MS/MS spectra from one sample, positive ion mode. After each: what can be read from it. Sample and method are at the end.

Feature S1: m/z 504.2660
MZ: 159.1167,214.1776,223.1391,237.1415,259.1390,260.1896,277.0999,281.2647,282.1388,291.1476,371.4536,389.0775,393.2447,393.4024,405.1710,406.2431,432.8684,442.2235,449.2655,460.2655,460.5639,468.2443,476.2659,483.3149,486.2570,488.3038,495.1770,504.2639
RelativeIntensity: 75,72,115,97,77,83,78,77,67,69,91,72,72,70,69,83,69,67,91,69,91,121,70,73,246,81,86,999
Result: Neutral losses: H2O to 486.2570, 2 H2O to 468.2443. Fragments with one fitting formula: 159.1167 C12H15+. Retention time: 5.1 min.

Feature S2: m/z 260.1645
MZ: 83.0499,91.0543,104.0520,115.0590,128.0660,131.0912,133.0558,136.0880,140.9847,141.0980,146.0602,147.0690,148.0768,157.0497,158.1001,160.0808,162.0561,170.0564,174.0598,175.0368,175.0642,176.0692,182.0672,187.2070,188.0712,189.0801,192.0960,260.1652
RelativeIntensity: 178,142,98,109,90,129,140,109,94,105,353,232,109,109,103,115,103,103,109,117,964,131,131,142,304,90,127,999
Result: The ion is C16H22NO2+. Retention time: 6.5 min.

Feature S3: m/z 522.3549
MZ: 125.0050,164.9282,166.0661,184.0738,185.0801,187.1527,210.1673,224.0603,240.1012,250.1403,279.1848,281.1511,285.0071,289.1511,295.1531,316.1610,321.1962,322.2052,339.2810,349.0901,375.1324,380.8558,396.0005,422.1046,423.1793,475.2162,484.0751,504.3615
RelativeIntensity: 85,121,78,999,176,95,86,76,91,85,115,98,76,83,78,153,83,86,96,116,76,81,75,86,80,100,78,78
annotation: -,-,C12H8N+,C5H15NO4P+,-,-,-,-,-,-,-,-,-,-,-,-,-,-,-,-,-,-,-,-,-,-,-,-
Result: Best ion formula, uncertain: C26H53NO7P+. Class: Glycerophospholipids. Retention time: 6.9 min.

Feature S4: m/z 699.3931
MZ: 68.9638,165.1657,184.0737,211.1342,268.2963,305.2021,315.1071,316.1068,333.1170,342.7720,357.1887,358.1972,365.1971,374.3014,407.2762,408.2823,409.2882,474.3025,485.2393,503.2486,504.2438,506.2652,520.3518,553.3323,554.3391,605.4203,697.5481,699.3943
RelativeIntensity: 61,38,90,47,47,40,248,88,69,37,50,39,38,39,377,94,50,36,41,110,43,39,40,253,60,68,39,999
annotation: -,-,C9H12O4+•,C12H19O3+,-,-,C14H19O8+,-,-,-,-,-,C20H29O6+,-,-,-,-,-,C24H37O10+,-,-,-,-,C28H50NaO9+,-,-,-,C34H60NaO13+ (precursor)
Result: C34H60NaO13+; most likely C34H60O13 as [M+Na]+. No structure assigned. Class: Fatty Acyls. Retention time: 7.4 min.
Possible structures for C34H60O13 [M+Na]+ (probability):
CCCCCCCC=CC(CC(=O)O)OC(=O)CC(CCCCCCC)OC1OC(C)C(O)C(O)C1OC1OC(C)C(O)C(O)C1O (in silico), p=12%
none of these, p=88%

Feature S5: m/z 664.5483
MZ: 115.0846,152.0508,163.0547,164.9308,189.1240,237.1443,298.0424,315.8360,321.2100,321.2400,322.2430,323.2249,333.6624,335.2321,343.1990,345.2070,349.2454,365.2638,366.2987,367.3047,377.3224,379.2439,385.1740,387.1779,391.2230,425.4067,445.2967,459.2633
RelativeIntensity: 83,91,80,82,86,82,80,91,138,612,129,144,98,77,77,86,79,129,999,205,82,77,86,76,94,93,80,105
annotation: -,-,C13H7+,-,-,-,-,-,C22H27NO+•,C20H33O3+,-,C22H29NO+•,-,-,-,C21H29O4+,-,-,C22H40NO3+,-,-,-,-,-,-,-,-,-
Result: Best ion formula, uncertain: C40H74NO6+. This scan alone may not settle the call. Retention time: 7.8 min.

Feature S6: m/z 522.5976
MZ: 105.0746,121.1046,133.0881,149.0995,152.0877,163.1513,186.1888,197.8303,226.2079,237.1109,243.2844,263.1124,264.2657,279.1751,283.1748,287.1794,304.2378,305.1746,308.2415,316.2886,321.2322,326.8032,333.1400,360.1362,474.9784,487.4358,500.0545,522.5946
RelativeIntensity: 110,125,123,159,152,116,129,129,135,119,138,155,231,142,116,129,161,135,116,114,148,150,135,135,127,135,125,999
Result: Best ion formula, uncertain: C36H76N+. Much of the strong signal is not assigned to this ion. Retention time: 9.3 min.

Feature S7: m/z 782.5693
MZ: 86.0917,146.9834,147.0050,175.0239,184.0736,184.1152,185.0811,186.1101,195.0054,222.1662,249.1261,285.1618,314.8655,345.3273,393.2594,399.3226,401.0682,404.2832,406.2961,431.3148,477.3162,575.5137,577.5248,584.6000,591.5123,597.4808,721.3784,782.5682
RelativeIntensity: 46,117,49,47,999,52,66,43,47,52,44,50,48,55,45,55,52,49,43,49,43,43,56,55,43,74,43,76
annotation: -,C4H4O4P+,CH8O6P+,-,C5H15NO4P+,-,C9H13O4+,-,C5H8O6P+,-,-,-,-,-,C30H33+,C27H43O2+,-,-,C24H40NO4+,C27H43O4+,-,-,-,-,-,C32H70O7P+,-,C44H81NO8P+ (precursor)
Result: C44H81NO8P+; most likely C44H80NO8P as [M+H]+. No structure assigned. Class: Glycerophospholipids. Retention time: 9.4 min.

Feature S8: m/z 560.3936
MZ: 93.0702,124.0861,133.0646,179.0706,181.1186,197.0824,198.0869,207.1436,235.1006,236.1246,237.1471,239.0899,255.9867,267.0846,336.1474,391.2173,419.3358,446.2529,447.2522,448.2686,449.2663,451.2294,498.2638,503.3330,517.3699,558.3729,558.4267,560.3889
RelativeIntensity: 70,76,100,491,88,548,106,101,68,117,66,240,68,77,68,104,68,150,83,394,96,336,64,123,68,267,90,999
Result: Fragments with one fitting formula: 93.0702 C7H9+. Retention time: 9.8 min.

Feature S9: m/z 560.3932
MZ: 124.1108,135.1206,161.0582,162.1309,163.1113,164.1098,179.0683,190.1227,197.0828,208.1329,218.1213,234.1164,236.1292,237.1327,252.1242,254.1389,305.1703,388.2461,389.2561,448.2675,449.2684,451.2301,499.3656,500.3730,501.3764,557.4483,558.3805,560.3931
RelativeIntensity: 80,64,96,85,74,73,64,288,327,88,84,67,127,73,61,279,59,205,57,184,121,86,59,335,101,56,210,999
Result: Neutral losses: C2H4O2 to 500.3730. Candidate ion formulas, none certain: C33H54NO6+ (76% of fragment height). Retention time: 9.9 min.

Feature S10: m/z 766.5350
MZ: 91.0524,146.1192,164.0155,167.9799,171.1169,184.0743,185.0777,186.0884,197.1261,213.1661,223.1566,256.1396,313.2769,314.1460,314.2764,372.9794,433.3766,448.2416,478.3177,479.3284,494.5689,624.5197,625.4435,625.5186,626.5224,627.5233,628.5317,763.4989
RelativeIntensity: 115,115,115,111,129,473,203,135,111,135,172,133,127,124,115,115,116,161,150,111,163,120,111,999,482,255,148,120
annotation: -,-,-,-,C13H15+,-,-,C5H17NO4P+,-,-,C13H21NO2+•,-,C22H35N+•,-,-,-,-,C21H39NO7P+,-,C28H48O4P+,C34H72N+,-,C35H64NO6P+•,C41H69O4+,-,-,C40H70NO4+,-
Result: Best ion formula, uncertain: C43H77NO8P+. Class: Glycerophospholipids. Retention time: 10.0 min.

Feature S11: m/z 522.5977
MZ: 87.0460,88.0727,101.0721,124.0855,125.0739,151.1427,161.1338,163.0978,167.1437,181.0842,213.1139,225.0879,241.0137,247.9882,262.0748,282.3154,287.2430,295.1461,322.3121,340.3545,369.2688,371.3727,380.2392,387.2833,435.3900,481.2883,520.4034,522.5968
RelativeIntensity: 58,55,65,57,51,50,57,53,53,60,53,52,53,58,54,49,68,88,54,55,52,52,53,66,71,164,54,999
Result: Best ion formula, uncertain: C36H76N+. Retention time: 10.1 min.

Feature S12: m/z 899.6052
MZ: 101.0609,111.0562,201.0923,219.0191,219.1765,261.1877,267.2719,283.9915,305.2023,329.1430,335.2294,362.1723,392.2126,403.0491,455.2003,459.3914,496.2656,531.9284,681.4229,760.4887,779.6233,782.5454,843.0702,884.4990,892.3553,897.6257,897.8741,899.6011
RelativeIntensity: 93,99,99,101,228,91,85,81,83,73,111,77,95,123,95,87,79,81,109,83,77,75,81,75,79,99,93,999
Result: Fragments with one fitting formula: 111.0562 C5H7N2O+. Retention time: 10.4 min.

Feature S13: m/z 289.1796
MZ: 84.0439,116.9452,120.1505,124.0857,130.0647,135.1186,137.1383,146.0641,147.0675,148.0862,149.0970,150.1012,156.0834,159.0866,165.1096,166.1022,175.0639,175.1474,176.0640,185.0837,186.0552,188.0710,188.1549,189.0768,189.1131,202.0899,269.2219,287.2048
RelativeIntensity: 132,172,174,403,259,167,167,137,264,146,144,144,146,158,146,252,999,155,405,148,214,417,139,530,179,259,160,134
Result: Fragments with one fitting formula: 149.0970 C10H13O+, 84.0439 C4H6NO+. Retention time: 11.0 min.

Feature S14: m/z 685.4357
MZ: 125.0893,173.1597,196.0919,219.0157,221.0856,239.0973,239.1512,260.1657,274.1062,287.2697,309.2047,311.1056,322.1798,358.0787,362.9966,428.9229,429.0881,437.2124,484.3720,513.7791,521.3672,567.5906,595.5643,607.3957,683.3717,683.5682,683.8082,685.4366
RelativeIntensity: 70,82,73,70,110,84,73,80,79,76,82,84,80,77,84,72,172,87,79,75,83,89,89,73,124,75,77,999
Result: Best ion formula, uncertain: C42H63NaO4P+. Another ion of the same compound would help confirm this. Retention time: 11.7 min.

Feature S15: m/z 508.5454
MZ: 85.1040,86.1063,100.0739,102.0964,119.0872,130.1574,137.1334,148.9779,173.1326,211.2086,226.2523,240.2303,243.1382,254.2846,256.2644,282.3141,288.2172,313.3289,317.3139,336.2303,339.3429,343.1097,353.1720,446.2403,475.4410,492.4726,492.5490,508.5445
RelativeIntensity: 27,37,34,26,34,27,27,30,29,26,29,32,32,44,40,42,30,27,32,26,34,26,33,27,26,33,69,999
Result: Best ion formula, uncertain: C34H70NO+. Retention time: 11.7 min.

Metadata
Organism: Pseudomonas aeruginosa
Instrument: maXis
Sample: strain: PACF08; treatment: bicarbonate
Study: Bicarbonate and Pseudomonas 3D
Tags: 3D Microbial culture
